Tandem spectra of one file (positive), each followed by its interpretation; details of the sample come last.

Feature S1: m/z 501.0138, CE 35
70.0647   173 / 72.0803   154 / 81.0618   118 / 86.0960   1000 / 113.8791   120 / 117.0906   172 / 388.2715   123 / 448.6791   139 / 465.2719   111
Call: Not annotated. The spectrum may be mixed. It comes off at 157 s.

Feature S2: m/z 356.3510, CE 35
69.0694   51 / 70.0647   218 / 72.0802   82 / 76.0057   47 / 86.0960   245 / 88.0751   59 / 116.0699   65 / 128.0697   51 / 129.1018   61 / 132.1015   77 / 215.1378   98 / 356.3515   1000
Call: The ion is C22H46NO2+. This scan alone may not settle the call. Confidence 0.95. The spectrum may be mixed. It comes off at 158 s.
Peaks: 69.0694: C5H9+; 70.0647: C4H8N+; 72.0802: C4H10N+; 86.0960: C5H12N+; 88.0751: C4H10NO+; 116.0699: C5H10NO2+; 132.1015: C6H14NO2+; 356.3515: C22H46NO2+ precursor

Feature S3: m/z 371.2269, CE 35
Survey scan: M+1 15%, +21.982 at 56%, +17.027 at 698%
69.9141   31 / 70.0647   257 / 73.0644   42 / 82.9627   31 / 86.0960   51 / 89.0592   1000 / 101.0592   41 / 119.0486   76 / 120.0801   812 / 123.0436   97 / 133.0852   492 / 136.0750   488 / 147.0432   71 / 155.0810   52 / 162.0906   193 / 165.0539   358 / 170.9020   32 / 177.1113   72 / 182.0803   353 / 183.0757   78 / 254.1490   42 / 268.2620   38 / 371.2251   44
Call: Ranked ion formulas (unconfirmed): C17H31N4O5+ (score 0.35, explains 95%). It comes off at 158 s.

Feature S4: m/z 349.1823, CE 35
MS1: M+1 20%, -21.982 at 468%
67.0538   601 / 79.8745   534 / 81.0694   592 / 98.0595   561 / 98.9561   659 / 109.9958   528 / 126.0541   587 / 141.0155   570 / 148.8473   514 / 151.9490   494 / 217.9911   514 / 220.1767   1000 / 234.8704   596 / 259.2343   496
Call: The ion is C14H30NaO8+. Another ion of the same compound would help confirm this. Much of the strong signal is not assigned to this ion. It comes off at 158 s.

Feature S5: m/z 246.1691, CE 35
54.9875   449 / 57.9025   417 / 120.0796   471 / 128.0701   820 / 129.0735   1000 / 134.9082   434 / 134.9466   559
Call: Tentative composition C12H24NO4+. Much of the strong signal is not assigned to this ion. It comes off at 158 s.

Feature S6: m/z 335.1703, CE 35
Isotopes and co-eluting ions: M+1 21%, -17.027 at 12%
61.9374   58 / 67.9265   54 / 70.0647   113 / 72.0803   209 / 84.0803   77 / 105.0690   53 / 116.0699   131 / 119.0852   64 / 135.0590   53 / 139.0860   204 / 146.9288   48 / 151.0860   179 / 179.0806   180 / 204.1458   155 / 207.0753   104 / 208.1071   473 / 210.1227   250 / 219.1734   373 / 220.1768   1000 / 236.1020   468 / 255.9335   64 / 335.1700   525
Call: Tentative composition C16H23N4O4+. Confidence 0.70. It comes off at 158 s.
Peaks: 70.0647: C4H8N+; 72.0803: C4H10N+; 84.0803: C5H10N+; 105.0690: C8H9+; 116.0699: C5H10NO2+; 119.0852: C9H11+; 139.0860: C7H11N2O+; 151.0860: C8H11N2O+; 179.0806: C9H11N2O2+; 207.0753: C10H11N2O3+; 208.1071: C10H14N3O2+; 210.1227: C10H16N3O2+; 236.1020: C11H14N3O3+ (C5H9NO lost); 335.1700: C16H23N4O4+ precursor

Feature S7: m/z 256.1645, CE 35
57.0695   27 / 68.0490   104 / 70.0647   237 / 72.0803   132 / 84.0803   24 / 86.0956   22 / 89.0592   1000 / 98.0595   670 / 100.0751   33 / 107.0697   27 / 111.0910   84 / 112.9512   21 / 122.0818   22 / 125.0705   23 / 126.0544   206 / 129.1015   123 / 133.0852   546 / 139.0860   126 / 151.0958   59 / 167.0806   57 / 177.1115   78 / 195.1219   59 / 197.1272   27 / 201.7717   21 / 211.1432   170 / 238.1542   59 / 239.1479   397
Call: Tentative composition C12H22N3O3+. Class: Carboxylic acids and derivatives. Confidence 0.74. The spectrum may be mixed. It comes off at 157 s.
Peaks: 68.0490: C4H6N+; 70.0647: C4H8N+; 72.0803: C4H10N+; 98.0595: C5H8NO+; 111.0910: C6H11N2+; 126.0544: C6H8NO2+; 129.1015: C6H13N2O+; 139.0860: C7H11N2O+; 167.0806: C8H11N2O2+ (C4H11NO lost); 211.1432: C11H19N2O2+ (CH3NO lost); 238.1542: C12H20N3O2+ (H2O lost)

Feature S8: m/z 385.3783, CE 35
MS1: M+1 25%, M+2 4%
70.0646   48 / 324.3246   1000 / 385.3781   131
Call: [M+H]+ of C23H48N2O2; a weak lead is N,N-dimethyl-3-(octadecanoylamino)propan-1-amine oxide, CCCCCCCCCCCCCCCCCC(=O)NCCC[N+](C)(C)[O-] or something close to it. Class: Fatty Acyls. Confidence 0.57. It comes off at 157 s.
Peaks: 70.0646: C4H8N+; 324.3246: C21H42NO+ (C2H7NO lost); 385.3781: C23H49N2O2+ precursor
Possible structures for C23H48N2O2 [M+H]+ (probability): N,N-dimethyl-3-(octadecanoylamino)propan-1-amine oxide, CCCCCCCCCCCCCCCCCC(=O)NCCC[N+](C)(C)[O-] 57%; CC(C)CCCCCCCCCCCCCCC(=O)NCCC[N+](C)(C)[O-] 5%; none of these 38%

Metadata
Species: Homo sapiens
Instrument: Obitrap ID-X Tribrid
Study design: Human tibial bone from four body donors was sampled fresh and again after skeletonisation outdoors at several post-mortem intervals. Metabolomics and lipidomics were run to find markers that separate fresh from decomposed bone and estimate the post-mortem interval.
Method: HILIC, positive ESI, metabolomics
Clinical group: deceased body donor
Material: tibial bone
Decomposition stage: Fresh
Time: 2-10 days (fresh, pre-placement)
Study: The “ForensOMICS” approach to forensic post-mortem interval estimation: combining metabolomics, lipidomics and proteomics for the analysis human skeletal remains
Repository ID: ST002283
